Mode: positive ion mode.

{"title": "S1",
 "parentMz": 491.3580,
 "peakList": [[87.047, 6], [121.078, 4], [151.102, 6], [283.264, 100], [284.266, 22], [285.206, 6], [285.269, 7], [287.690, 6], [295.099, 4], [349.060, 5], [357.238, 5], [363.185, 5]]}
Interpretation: Best ion formula, uncertain: C26H51O8+. This scan alone may not settle the call. RT = 452 s.
Ranked candidates for C26H50O8 [M+H]+: CCCCCCCCCCCCCCCC(=O)OCCOCCOCCOCCOCC(=O)O: 0.10; not listed: 0.90
Fragment ions: m/z 285.206 C16H29O4+; m/z 283.264 C18H35O2+

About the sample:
Species: Homo sapiens
Instrument: maXis impact HD
Study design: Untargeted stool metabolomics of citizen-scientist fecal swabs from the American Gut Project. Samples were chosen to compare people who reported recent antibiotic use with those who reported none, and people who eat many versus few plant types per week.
Extract: 90% ethanol-water
Method: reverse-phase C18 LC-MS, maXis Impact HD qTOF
Material: stool (fecal swab)
Study: American Gut Phase 1 - Metabolomics
MassIVE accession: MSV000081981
